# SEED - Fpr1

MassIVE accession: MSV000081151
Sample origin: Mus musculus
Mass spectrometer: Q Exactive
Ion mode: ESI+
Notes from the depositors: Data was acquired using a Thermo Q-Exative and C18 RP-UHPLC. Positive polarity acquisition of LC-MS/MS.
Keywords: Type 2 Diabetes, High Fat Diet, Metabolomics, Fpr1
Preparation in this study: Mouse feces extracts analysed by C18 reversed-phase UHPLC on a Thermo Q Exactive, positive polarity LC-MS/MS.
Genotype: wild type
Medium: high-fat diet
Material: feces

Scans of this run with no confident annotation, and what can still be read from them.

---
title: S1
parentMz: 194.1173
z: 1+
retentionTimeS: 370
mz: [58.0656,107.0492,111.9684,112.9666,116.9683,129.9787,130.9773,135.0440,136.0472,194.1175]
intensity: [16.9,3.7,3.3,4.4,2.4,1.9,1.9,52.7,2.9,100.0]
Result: Tentatively (4-carboxyphenyl)methyl-trimethylazanium, C[N+](C)(C)Cc1ccc(C(=O)O)cc1 (C11H16NO2, [M]+). Estimated probability 0.57.
Possible structures for C11H16NO2 [M]+ (probability): (4-carboxyphenyl)methyl-trimethylazanium, C[N+](C)(C)Cc1ccc(C(=O)O)cc1 (0.57); (3-carboxyphenyl)methyl-trimethylazanium, C[N+](C)(C)Cc1cccc(C(=O)O)c1 (0.06); something else (0.37)
Fragment ions: 194.1175 = C11H16NO2+ precursor; 135.0440 = C8H7O2+ (C3H9N lost); 107.0492 = C7H7O+ (C4H9NO lost); 58.0656 = C3H8N+

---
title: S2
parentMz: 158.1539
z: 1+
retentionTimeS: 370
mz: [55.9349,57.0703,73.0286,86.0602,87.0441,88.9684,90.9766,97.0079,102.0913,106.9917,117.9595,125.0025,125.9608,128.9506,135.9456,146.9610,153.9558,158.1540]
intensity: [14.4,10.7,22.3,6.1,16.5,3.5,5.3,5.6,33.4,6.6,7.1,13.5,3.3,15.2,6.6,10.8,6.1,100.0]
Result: C9H20NO+; most likely C9H19NO as [M+H]+. No structure assigned.

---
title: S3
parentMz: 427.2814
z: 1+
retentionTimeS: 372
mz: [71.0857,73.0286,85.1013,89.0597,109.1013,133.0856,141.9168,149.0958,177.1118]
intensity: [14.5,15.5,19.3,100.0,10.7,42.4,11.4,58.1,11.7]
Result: Tentative composition C25H40NaO4+. A better scan would help confirm this. Estimated probability 0.73.
Fragment ions: 149.0958 = C10H13O+; 109.1013 = C8H13+; 85.1013 = C6H13+; 73.0286 = C3H5O2+; 71.0857 = C5H11+

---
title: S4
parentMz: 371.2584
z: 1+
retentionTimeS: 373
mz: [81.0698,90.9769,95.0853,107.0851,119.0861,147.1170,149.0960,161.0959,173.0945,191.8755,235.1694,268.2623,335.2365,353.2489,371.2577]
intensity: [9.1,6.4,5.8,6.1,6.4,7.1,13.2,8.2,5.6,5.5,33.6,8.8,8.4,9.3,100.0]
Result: C24H35O3+; most likely C24H34O3 as [M+H]+. No structure assigned. Estimated probability 0.74.
Possible structures for C24H34O3 [M+H]+ (probability): 3-oxochola-4,6-dien-24-oate, CC(CCC(=O)O)C1CCC2C3C=CC4=CC(=O)CCC4(C)C3CCC12C (0.38); something else (0.62)
Fragment ions: 371.2577 = C24H35O3+ precursor; 335.2365 = C24H31O+ (2 H2O lost); 235.1694 = C15H23O2+; 161.0959 = C11H13O+; 149.0960 = C10H13O+; 147.1170 = C11H15+; 119.0861 = C9H11+; 107.0851 = C8H11+; 95.0853 = C7H11+; 81.0698 = C6H9+

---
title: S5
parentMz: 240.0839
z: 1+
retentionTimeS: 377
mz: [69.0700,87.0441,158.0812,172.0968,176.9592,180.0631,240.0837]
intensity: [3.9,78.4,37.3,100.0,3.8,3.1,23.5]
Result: C9H15NNaO5+; most likely C9H15NO5 as [M+Na]+. No structure assigned. This ion alone may not settle the call. Estimated probability 0.84.
Fragment ions: 240.0837 = C9H15NNaO5+ precursor; 172.0968 = C8H14NO3+ (CHNaO2 lost); 158.0812 = C7H12NO3+ (C2H3NaO2 lost); 87.0441 = C4H7O2+

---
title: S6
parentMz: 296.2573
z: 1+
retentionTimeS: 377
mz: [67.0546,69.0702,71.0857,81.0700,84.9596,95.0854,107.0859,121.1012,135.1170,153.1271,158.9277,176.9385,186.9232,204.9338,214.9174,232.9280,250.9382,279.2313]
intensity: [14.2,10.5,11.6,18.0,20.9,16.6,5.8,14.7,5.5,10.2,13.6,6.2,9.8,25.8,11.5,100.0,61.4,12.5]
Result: Neutral losses: NH3 to 279.2313. Small ions: 153.1271 C10H17O+, 135.1170 C10H15+, 121.1012 C9H13+, 107.0859 C8H11+, 95.0854 C7H11+, 81.0700 C6H9+, 71.0857 C5H11+, 69.0702 C5H9+, 67.0546 C5H7+.

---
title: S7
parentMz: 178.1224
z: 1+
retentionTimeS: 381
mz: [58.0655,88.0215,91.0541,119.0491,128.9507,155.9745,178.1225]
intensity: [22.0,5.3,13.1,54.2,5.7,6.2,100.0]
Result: Ion formula C11H16NO+; adduct and structure open. A better scan would help confirm this. Estimated probability 0.98.
Possible structures for C11H16NO [M]+ (probability): (2-formylphenyl)methyl-trimethylazanium, C[N+](C)(C)Cc1ccccc1C=O (0.25); trimethyl(phenacyl)azanium, C[N+](C)(C)CC(=O)c1ccccc1 (0.15); (3-formylphenyl)methyl-trimethylazanium, C[N+](C)(C)Cc1cccc(C=O)c1 (0.09); (4-formylphenyl)methyl-trimethylazanium, C[N+](C)(C)Cc1ccc(C=O)cc1 (0.06); something else (0.45)
Fragment ions: 178.1225 = C11H16NO+ precursor; 119.0491 = C8H7O+ (C3H9N lost); 91.0541 = C7H7+ (C4H9NO lost); 58.0655 = C3H8N+

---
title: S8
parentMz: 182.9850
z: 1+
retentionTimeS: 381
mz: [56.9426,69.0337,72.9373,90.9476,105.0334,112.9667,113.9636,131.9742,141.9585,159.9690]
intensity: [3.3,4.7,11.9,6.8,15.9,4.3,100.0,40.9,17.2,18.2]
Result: Reads as inorganic or metal-containing ion. Estimated probability 0.80.

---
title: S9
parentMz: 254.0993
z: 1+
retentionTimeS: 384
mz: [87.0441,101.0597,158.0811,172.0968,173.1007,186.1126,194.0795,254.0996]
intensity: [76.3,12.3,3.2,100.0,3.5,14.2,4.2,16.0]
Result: Tentatively 2-[acetyl(2-acetyloxyethyl)amino]ethyl acetate, CC(=O)OCCN(CCOC(C)=O)C(C)=O (C10H17NO5, [M+Na]+). Likely class: Carboxylic acids and derivatives. Estimated probability 0.65.
Possible structures for C10H17NO5 [M+Na]+ (probability): 2-[acetyl(2-acetyloxyethyl)amino]ethyl acetate, CC(=O)OCCN(CCOC(C)=O)C(C)=O (0.65); something else (0.35)
Fragment ions: 254.0996 = C10H17NNaO5+ precursor; 194.0795 = C8H13NNaO3+ (C2H4O2 lost); 186.1126 = C9H16NO3+ (CHNaO2 lost); 172.0968 = C8H14NO3+ (C2H3NaO2 lost); 101.0597 = C5H9O2+; 87.0441 = C4H7O2+

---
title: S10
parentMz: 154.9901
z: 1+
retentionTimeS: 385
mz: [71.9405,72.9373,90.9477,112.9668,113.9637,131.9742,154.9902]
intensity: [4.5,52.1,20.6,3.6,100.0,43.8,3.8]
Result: Reads as inorganic or metal-containing ion. Estimated probability 0.80.

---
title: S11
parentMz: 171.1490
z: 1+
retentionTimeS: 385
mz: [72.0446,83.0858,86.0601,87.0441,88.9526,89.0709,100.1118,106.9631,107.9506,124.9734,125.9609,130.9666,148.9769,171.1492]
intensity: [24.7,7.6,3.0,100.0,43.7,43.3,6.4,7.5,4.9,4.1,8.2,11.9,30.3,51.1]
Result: C9H19N2O+; most likely C9H18N2O as [M+H]+. No structure assigned. Much of the strong signal is not assigned to this ion.

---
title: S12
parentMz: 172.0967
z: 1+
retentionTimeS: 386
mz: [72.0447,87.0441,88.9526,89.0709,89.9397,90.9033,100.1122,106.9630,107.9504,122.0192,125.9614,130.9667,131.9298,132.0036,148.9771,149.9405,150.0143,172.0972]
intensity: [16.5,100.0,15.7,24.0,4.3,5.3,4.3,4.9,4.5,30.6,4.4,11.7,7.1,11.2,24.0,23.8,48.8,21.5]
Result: Tentative composition C8H14NO3+. Much of the strong signal is not assigned to this ion.

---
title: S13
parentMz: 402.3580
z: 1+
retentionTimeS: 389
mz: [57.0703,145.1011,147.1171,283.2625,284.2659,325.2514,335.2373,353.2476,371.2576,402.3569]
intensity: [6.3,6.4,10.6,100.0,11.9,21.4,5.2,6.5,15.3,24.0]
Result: [M]+ of C23H48NO4; a weak lead is 2-hexadecanoyloxyethyl-bis(2-hydroxyethyl)-methylazanium, CCCCCCCCCCCCCCCC(=O)OCC[N+](C)(CCO)CCO or something close to it. A better scan would help confirm this. Estimated probability 0.64.
Possible structures (probability): 2-hexadecanoyloxyethyl-bis(2-hydroxyethyl)-methylazanium, CCCCCCCCCCCCCCCC(=O)OCC[N+](C)(CCO)CCO as [M]+ (0.64); 2-[2-[2-(methylamino)ethoxy]ethoxy]ethyl hexadecanoate, CCCCCCCCCCCCCCCC(=O)OCCOCCOCCNC as [M+H]+ (0.03); something else (0.33)
Fragment ions: 402.3569 = C23H48NO4+ precursor; 283.2625 = C18H35O2+; 147.1171 = C11H15+; 145.1011 = C11H13+; 57.0703 = C4H9+

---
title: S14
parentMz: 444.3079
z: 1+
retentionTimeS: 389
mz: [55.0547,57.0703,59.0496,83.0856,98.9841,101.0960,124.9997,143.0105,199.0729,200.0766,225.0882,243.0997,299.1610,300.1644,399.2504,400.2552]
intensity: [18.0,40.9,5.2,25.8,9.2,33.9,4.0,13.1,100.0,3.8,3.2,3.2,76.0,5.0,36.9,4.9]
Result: C20H47NO7P+; most likely C20H43O7P as [M+NH4]+. No structure assigned. Estimated probability 0.88.
Fragment ions: 399.2504 = C18H40O7P+ (C2H7N lost); 299.1610 = C12H28O6P+; 199.0729 = C6H16O5P+; 143.0105 = C2H8O5P+; 101.0960 = C6H13O+; 98.9841 = H4O4P+; 83.0856 = C6H11+; 59.0496 = C3H7O+; 57.0703 = C4H9+; 55.0547 = C4H7+

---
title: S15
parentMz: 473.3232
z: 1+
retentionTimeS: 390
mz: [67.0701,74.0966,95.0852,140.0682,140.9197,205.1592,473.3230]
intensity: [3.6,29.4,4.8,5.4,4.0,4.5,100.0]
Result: Ion formula C27H46NaO5+; adduct and structure open. This ion alone may not settle the call.

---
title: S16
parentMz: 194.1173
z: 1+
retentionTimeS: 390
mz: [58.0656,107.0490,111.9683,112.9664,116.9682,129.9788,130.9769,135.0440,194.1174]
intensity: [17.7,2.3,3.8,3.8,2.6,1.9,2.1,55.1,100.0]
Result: Tentatively (4-carboxyphenyl)methyl-trimethylazanium, C[N+](C)(C)Cc1ccc(C(=O)O)cc1 (C11H16NO2, [M]+). Estimated probability 0.58.
Possible structures for C11H16NO2 [M]+ (probability): (4-carboxyphenyl)methyl-trimethylazanium, C[N+](C)(C)Cc1ccc(C(=O)O)cc1 (0.58); (3-carboxyphenyl)methyl-trimethylazanium, C[N+](C)(C)Cc1cccc(C(=O)O)c1 (0.06); something else (0.36)
Fragment ions: 194.1174 = C11H16NO2+ precursor; 135.0440 = C8H7O2+ (C3H9N lost); 107.0490 = C7H7O+ (C4H9NO lost); 58.0656 = C3H8N+

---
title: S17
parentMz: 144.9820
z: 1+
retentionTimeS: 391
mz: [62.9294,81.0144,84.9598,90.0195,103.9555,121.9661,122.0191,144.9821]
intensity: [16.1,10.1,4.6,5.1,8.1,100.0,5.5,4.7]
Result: Reads as inorganic or metal-containing ion. A better scan would help confirm this. Estimated probability 0.78.

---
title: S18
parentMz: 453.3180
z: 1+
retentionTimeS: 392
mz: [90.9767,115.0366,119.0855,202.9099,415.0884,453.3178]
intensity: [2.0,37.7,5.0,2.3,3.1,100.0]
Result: Tentative composition C24H46NaO6+. Estimated probability 0.52.
Possible structures for C24H46O6 [M+Na]+ (probability): Sorbitan stearate, CCCCCCCCCCCCCCCCCC(=O)OCC(O)C1OCC(O)C1O (0.14); something else (0.86)
Fragment ions: 453.3178 = C24H46NaO6+ precursor; 119.0855 = C9H11+; 115.0366 = C3H8NaO3+

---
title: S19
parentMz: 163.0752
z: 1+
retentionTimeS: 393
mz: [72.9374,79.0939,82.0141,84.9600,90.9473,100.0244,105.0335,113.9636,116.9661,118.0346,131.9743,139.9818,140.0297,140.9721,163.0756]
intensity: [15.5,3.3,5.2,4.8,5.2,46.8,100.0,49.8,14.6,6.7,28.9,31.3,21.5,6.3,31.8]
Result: Ion formula C10H11O2+; adduct and structure open. A better scan would help confirm this. Much of the strong signal is not assigned to this ion.

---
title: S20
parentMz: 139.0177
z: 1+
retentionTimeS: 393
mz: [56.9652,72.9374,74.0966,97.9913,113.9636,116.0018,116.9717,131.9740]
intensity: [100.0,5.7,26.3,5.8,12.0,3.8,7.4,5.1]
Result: Reads as inorganic or metal-containing ion. Estimated probability 0.80.

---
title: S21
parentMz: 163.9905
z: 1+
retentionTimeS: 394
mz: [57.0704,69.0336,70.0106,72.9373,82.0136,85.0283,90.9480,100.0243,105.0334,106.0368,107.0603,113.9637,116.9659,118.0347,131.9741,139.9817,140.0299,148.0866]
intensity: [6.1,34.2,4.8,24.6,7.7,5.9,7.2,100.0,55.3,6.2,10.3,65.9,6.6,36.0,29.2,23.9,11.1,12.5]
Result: Reads as iron adduct ion (FeC5H6N3+). Estimated probability 0.88.

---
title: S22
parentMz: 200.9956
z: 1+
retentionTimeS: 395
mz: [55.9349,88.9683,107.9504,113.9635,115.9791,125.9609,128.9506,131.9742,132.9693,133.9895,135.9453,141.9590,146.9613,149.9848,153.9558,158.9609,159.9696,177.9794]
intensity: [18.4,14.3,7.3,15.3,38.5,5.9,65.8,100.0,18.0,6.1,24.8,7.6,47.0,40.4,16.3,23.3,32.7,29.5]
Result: Reads as inorganic or metal-containing ion. Estimated probability 0.80.

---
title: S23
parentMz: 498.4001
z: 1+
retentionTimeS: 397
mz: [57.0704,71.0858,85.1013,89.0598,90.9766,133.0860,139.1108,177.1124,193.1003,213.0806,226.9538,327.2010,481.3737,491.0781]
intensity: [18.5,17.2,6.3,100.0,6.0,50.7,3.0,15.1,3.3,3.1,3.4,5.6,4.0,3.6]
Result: [M+NH4]+ of C25H52O8; a weak lead is CCCCCCCCCCCOCCOCCOCCOCCOCCOCCOCCO or something close to it. Estimated probability 0.69.
Possible structures for C25H52O8 [M+NH4]+ (probability): CCCCCCCCCCCOCCOCCOCCOCCOCCOCCOCCO (0.69); something else (0.31)
Fragment ions: 327.2010 = C14H31O8+; 177.1124 = C8H17O4+; 133.0860 = C6H13O3+; 89.0598 = C4H9O2+; 85.1013 = C6H13+; 71.0858 = C5H11+; 57.0704 = C4H9+

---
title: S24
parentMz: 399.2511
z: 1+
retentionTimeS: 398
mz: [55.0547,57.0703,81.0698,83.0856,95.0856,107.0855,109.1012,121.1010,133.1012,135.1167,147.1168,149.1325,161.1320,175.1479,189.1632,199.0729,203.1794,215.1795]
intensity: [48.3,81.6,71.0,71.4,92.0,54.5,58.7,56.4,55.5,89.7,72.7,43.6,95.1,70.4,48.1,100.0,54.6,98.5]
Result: Likely Tri(butoxyethyl)phosphate, CCCCOCCOP(=O)(OCCOCCCC)OCCOCCCC or a close isomer (C18H39O7P, [M+H]+). Estimated probability 0.76.
Possible structures for C18H39O7P [M+H]+ (probability): Tri(butoxyethyl)phosphate, CCCCOCCOP(=O)(OCCOCCCC)OCCOCCCC (0.48); tris(6-hydroxyhexyl) phosphate, O=P(OCCCCCCO)(OCCCCCCO)OCCCCCCO (0.07); something else (0.45)
Fragment ions: 215.1795 = C16H23+; 203.1794 = C15H23+; 199.0729 = C6H16O5P+; 189.1632 = C14H21+; 175.1479 = C13H19+; 161.1320 = C12H17+; 149.1325 = C11H17+; 147.1168 = C11H15+; 135.1167 = C10H15+; 133.1012 = C10H13+; 121.1010 = C9H13+; 109.1012 = C8H13+; 107.0855 = C8H11+; 95.0856 = C7H11+; 83.0856 = C6H11+; 81.0698 = C6H9+; 57.0703 = C4H9+; 55.0547 = C4H7+

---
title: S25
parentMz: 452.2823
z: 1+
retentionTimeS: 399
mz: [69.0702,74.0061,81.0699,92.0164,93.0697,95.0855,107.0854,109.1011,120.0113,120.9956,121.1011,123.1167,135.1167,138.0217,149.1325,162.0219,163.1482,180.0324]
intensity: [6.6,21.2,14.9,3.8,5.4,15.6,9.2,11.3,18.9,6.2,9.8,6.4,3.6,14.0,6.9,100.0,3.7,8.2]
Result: Tentatively CC(=O)NC(CS(=O)CC=C(C)CCC=C(C)CCC=C(C)CCC=C(C)C)C(=O)O (C25H41NO4S, [M+H]+). Estimated probability 0.53.
Possible structures for C25H41NO4S [M+H]+ (probability): CC(=O)NC(CS(=O)CC=C(C)CCC=C(C)CCC=C(C)CCC=C(C)C)C(=O)O (0.53); something else (0.47)
Fragment ions: 180.0324 = C5H10NO4S+; 162.0219 = C5H8NO3S+; 149.1325 = C11H17+; 138.0217 = C3H8NO3S+; 123.1167 = C9H15+; 121.1011 = C9H13+; 120.9956 = C3H5O3S+; 120.0113 = C3H6NO2S+; 109.1011 = C8H13+; 107.0854 = C8H11+; 95.0855 = C7H11+; 93.0697 = C7H9+; 81.0699 = C6H9+; 74.0061 = C2H4NS+; 69.0702 = C5H9+
